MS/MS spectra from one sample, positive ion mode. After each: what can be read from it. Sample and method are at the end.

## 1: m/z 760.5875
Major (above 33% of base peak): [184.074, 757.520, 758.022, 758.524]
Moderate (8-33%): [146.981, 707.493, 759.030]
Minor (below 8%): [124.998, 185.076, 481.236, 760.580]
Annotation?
[M+H]+ of PC 34:1, C42H82NO8P. Much of the strong signal is not assigned to this ion. Retention time: 590 s.

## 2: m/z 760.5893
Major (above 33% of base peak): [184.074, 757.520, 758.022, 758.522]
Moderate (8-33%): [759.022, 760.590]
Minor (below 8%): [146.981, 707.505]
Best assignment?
[M+H]+ of PC 34:1, C42H82NO8P. Much of the strong signal is not assigned to this ion. Retention time: 592 s.

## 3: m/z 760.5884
Major (above 33% of base peak): [184.074 [C5H15NO4P+]]
Moderate (8-33%): [146.983 [C4H4O4P+], 621.489 [C34H70O7P+ (C8H13NO lost)], 622.492, 760.594 [precursor]]
Minor (below 8%): [185.077, 226.954, 707.503]
Identity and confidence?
Likely formula C42H82NO8P ([M+H]+, ion C42H83NO8P+). Likely class: Glycerophospholipids. Confidence 0.91. Retention time: 603 s.

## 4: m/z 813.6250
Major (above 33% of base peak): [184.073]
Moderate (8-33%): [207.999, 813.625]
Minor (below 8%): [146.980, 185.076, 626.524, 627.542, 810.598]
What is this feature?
Probably PC 38:3, C46H86NO8P, as [M+H]+. What was isolated is the M+1 isotope of that ion. Confidence 0.71. Retention time: 618 s.

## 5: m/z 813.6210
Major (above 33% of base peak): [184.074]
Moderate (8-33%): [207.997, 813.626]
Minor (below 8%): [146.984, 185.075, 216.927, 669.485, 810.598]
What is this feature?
[M+H]+ of PC 38:3, C46H86NO8P. What was isolated is the M+1 isotope of that ion. Confidence 0.92. Retention time: 620 s.

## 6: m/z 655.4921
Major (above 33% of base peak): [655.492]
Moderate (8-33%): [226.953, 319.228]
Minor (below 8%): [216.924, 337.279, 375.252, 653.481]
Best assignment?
Best ion formula, uncertain: C39H68NaO6+. This scan alone may not settle the call. Retention time: 623 s.

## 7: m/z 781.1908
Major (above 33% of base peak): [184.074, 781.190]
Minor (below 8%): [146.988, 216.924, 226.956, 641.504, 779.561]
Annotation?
Likely siloxane background ion. This scan alone may not settle the call. Confidence 0.93. Retention time: 629 s.

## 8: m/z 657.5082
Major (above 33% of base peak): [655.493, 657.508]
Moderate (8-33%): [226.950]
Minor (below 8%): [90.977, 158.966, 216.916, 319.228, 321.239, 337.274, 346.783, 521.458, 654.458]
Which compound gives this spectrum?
Best ion formula, uncertain: C39H70NaO6+. Retention time: 636 s.

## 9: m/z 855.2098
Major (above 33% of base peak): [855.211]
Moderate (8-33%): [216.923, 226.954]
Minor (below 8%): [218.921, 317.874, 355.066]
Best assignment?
Likely siloxane background ion. This scan alone may not settle the call. Confidence 0.93. Retention time: 655 s.

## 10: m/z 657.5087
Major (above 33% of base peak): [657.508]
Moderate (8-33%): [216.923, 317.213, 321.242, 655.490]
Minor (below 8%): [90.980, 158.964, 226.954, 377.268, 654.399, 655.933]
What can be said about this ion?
Best ion formula, uncertain: C39H70NaO6+. Retention time: 655 s.

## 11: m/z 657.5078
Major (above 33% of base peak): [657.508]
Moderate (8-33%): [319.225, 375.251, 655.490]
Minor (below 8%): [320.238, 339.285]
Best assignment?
Best ion formula, uncertain: C39H70NaO6+. Retention time: 660 s.

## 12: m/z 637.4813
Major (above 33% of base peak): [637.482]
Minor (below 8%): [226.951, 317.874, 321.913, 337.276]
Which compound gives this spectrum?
Best ion formula, uncertain: C39H66NaO5+. This scan alone may not settle the call. Retention time: 669 s.

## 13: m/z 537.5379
Major (above 33% of base peak): [282.279 [C18H36NO+]]
Moderate (8-33%): [281.296 [C18H37N2+], 283.283, 299.308]
What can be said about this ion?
Tentatively N-[2-(hexadecanoylamino)ethyl]hexadecanamide, CCCCCCCCCCCCCCCC(=O)NCCNC(=O)CCCCCCCCCCCCCCC or a related isomer (C34H68N2O2, [M+H]+). This scan alone may not settle the call. Confidence 0.60. Retention time: 716 s.
Possible structures for C34H68N2O2 [M+H]+ (probability): N-[2-(hexadecanoylamino)ethyl]hexadecanamide, CCCCCCCCCCCCCCCC(=O)NCCNC(=O)CCCCCCCCCCCCCCC (0.60); something else (0.40)

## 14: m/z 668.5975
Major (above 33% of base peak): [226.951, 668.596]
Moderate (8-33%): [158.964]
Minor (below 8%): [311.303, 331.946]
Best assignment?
The ion is C42H79NNaO3+. Another ion of the same compound would help confirm this. Retention time: 779 s.

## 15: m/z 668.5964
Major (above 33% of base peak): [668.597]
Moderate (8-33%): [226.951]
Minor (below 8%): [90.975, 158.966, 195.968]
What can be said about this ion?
The ion is C42H79NNaO3+. Another ion of the same compound would help confirm this. Retention time: 781 s.

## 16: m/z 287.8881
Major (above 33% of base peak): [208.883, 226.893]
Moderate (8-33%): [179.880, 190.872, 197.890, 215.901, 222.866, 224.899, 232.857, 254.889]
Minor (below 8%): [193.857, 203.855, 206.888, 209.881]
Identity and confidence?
Likely inorganic or metal-containing ion. Confidence 0.80. Retention time: 800 s.

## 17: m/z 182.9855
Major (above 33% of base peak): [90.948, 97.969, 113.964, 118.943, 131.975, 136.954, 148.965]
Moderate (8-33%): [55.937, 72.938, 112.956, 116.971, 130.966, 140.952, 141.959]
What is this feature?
Likely inorganic or metal-containing ion. Confidence 0.80. Retention time: 800 s.

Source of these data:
Source given for the study: food metagenome
Instrument: maXis
Material: food and beverage
Extract: ethanol
Method: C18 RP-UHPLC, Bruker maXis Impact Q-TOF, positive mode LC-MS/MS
Dataset: Global Foodomics dataset 3500
